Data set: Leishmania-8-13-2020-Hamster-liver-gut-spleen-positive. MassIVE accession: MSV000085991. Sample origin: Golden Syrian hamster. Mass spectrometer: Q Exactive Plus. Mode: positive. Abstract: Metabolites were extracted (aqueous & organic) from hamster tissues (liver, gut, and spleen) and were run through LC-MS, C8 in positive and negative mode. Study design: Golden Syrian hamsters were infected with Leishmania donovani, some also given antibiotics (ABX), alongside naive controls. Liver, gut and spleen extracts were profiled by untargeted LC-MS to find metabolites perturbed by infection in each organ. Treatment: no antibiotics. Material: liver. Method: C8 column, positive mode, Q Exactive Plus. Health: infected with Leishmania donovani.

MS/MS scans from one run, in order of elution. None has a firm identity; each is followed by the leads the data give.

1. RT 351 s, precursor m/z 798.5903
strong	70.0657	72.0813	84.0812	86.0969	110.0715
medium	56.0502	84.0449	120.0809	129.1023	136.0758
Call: Small ions: 120.0809 C8H10N+, 110.0715 C5H8N3+, 86.0969 C5H12N+, 84.0812 C5H10N+, 84.0449 C4H6NO+, 72.0813 C4H10N+, 70.0657 C4H8N+, 56.0502 C3H6N+. Possible markers: 120.0809 (phenylalanine immonium), 110.0715 (histidine immonium), 84.0812 (lysine or pipecolate immonium). No formula scored well. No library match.

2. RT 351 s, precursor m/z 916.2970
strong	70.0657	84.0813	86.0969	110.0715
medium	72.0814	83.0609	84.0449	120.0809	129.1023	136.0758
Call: Small ions: 120.0809 C8H10N+, 110.0715 C5H8N3+, 86.0969 C5H12N+, 84.0813 C5H10N+, 84.0449 C4H6NO+, 83.0609 C4H7N2+, 72.0814 C4H10N+, 70.0657 C4H8N+. Possible markers: 120.0809 (phenylalanine immonium), 110.0715 (histidine immonium), 86.0969 (leucine or isoleucine immonium). No formula scored well. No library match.

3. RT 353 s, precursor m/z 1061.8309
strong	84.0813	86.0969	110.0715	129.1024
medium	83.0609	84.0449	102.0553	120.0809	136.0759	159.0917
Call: Small ions: 159.0917 C10H11N2+, 120.0809 C8H10N+, 110.0715 C5H8N3+, 102.0553 C4H8NO2+, 86.0969 C5H12N+, 84.0813 C5H10N+, 84.0449 C4H6NO+, 83.0609 C4H7N2+. Possible markers: 120.0809 (phenylalanine immonium), 110.0715 (histidine immonium), 86.0969 (leucine or isoleucine immonium). No formula scored well. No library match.
